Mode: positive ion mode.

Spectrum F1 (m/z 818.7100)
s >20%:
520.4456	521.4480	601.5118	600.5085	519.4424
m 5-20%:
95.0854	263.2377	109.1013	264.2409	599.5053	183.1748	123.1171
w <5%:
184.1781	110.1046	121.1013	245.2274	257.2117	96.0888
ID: By mass alone: 123.1171 C9H15+, 109.1013 C8H13+, 95.0854 C7H11+. Formula: undetermined. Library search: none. RT = 26.2 min

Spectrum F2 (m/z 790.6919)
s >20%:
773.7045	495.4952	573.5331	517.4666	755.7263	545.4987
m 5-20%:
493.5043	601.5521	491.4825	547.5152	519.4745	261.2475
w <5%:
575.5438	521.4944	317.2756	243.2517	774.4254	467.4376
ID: The ion is C49H92NO6+. This scan alone may not settle the call. RT = 26.2 min

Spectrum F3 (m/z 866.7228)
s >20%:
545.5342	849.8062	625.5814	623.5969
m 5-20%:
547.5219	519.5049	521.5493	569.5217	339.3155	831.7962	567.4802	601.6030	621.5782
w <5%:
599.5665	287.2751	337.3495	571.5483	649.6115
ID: Tentative composition C55H96NO6+. RT = 26.2 min

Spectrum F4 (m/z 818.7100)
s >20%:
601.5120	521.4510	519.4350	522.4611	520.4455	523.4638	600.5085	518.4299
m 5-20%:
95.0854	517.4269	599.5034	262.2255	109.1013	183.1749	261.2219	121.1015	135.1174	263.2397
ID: By mass alone: 135.1174 C10H15+, 121.1015 C9H13+, 109.1013 C8H13+, 95.0854 C7H11+. Formula: undetermined. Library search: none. RT = 26.3 min

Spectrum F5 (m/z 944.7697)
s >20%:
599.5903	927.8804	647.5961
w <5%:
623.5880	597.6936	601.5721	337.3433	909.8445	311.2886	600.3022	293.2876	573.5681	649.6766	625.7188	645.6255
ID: Tentative composition C61H102NO6+. This scan alone may not settle the call. RT = 26.5 min

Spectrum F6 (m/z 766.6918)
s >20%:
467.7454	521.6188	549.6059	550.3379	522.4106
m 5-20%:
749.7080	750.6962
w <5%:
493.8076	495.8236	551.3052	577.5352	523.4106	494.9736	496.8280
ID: The ion is C47H92NO6+. This scan alone may not settle the call. RT = 26.5 min

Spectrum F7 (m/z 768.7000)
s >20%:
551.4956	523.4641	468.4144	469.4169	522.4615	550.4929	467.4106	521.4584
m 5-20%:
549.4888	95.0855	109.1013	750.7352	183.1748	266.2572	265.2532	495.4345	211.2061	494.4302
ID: Tentative composition C47H92NO6+. The selected precursor is its M+2 isotope peak. RT = 26.6 min

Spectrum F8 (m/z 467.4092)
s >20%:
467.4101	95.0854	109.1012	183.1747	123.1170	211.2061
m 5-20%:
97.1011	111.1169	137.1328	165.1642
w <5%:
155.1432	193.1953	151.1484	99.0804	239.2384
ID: Tentative composition C29H55O4+. Confidence 0.66. RT = 26.6 min.
Assigned peaks: 467.4101 precursor; 211.2061 C14H27O+; 193.1953 C14H25+; 183.1747 C12H23O+; 165.1642 C12H21+; 155.1432 C10H19O+; 137.1328 C10H17+; 123.1170 C9H15+; 111.1169 C8H15+; 109.1012 C8H13+; 97.1011 C7H13+; 95.0854 C7H11+

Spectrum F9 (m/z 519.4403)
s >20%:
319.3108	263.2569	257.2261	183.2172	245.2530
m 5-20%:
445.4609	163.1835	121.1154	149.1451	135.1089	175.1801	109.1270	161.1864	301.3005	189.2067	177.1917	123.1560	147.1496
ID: The ion is C33H59O4+. This scan alone may not settle the call. RT = 26.7 min

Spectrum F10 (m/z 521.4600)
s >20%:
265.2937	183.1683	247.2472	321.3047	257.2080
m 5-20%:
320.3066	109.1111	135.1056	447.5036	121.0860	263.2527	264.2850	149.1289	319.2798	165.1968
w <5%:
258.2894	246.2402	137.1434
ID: By mass alone: 149.1289 C6H17N2O2+, 121.0860 C5H13O3+. Formula: undetermined. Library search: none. RT = 26.7 min

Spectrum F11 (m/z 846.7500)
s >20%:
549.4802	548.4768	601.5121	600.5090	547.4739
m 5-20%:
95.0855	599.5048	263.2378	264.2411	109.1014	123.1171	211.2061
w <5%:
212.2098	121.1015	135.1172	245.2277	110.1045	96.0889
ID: Tentative composition C53H98NO6+. The selected precursor is its M+2 isotope peak. RT = 26.7 min

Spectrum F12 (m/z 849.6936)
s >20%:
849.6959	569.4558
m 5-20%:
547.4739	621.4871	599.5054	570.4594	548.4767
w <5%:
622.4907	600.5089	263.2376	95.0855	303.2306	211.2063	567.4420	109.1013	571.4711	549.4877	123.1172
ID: Tentative composition C53H94NaO6+. RT = 26.8 min.
Assigned peaks: 849.6959 precursor; 621.4871 C39H66NaO4+; 599.5054 C39H67O4+; 567.4420 C37H59O4+; 547.4739 C35H63O4+; 303.2306 C18H32NaO2+; 263.2376 C18H31O+; 211.2063 C14H27O+; 123.1172 C9H15+; 109.1013 C8H13+; 95.0855 C7H11+

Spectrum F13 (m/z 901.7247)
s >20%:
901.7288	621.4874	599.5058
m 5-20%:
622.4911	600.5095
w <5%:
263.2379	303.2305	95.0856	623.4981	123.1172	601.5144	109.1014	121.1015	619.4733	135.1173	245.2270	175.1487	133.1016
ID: Tentative composition C57H98NaO6+. RT = 26.9 min.
Assigned peaks: 901.7288 precursor; 599.5058 C39H67O4+; 303.2305 C18H32NaO2+; 263.2379 C18H31O+; 95.0856 C7H11+

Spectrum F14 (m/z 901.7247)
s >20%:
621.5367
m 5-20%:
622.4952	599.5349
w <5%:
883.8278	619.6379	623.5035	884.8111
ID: Tentative composition C57H98NaO6+. RT = 26.9 min

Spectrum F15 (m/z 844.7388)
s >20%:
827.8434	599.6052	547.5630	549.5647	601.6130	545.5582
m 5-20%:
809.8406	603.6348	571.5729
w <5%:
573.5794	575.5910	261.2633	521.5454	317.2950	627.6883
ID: Tentative composition C53H98NO6+. RT = 26.9 min

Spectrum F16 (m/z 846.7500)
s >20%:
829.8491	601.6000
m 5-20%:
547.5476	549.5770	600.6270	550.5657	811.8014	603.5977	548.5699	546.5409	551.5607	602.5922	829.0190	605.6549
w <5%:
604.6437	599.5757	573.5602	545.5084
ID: Tentative composition C53H98NO6+. The selected precursor is its M+2 isotope peak. RT = 26.9 min

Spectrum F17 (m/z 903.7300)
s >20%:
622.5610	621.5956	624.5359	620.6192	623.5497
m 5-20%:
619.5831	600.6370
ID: The ion is C57H98NaO6+. The selected precursor is its M+2 isotope peak. RT = 26.9 min

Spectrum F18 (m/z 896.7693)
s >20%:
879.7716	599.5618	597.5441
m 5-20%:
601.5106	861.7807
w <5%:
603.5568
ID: Tentative composition C57H102NO6+. Confidence 0.76. RT = 27.0 min.
Assigned peaks: 879.7716 C57H101NO5+•; 599.5618 C37H75O5+; 597.5441 C37H73O5+

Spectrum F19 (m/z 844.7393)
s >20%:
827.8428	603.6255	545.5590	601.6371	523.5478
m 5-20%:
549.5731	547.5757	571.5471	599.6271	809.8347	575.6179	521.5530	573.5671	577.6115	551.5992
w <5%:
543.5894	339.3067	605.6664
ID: Tentative composition C53H98NO6+. RT = 27.0 min

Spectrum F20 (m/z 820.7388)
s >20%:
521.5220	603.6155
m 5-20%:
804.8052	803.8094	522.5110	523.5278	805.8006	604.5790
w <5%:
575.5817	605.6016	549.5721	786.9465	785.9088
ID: The ion is C51H98NO6+. This scan alone may not settle the call. Some main peaks are unassigned, so the spectrum may be mixed. RT = 27.1 min

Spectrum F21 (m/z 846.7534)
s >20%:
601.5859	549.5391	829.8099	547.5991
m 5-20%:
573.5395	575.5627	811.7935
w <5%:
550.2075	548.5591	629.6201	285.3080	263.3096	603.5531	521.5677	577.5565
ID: The ion is C53H100NO6+. This scan alone may not settle the call. RT = 27.2 min

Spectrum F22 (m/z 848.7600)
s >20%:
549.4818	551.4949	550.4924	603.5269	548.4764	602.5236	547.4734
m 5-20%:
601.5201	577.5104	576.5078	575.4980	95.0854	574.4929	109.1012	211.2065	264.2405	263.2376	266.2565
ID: Tentative composition C53H100NO6+. The selected precursor is its M+2 isotope peak. RT = 27.2 min

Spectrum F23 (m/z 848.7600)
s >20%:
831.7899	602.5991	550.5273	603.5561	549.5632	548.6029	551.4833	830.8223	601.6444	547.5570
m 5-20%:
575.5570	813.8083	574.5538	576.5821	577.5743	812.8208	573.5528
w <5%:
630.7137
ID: Tentative composition C53H100NO6+. The selected precursor is its M+2 isotope peak. RT = 27.2 min

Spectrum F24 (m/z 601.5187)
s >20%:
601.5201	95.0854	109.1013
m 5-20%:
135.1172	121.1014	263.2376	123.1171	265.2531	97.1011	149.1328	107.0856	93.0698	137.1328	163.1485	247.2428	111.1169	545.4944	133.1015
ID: Tentative composition C39H69O4+. Confidence 0.85. RT = 27.2 min.
Assigned peaks: 601.5201 precursor; 545.4944 C36H65O3+; 265.2531 C18H33O+; 263.2376 C18H31O+; 247.2428 C18H31+; 163.1485 C12H19+; 149.1328 C11H17+; 137.1328 C10H17+; 135.1172 C10H15+; 133.1015 C10H13+; 123.1171 C9H15+; 121.1014 C9H13+; 111.1169 C8H15+; 109.1013 C8H13+; 107.0856 C8H11+; 97.1011 C7H13+; 95.0854 C7H11+; 93.0698 C7H9+

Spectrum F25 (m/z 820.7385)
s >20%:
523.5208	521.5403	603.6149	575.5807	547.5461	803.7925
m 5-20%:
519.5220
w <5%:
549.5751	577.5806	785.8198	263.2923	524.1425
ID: The ion is C51H98NO6+. This scan alone may not settle the call. RT = 27.3 min

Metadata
Source: Homo sapiens
Acquired on: LTQ Velos ETD
Study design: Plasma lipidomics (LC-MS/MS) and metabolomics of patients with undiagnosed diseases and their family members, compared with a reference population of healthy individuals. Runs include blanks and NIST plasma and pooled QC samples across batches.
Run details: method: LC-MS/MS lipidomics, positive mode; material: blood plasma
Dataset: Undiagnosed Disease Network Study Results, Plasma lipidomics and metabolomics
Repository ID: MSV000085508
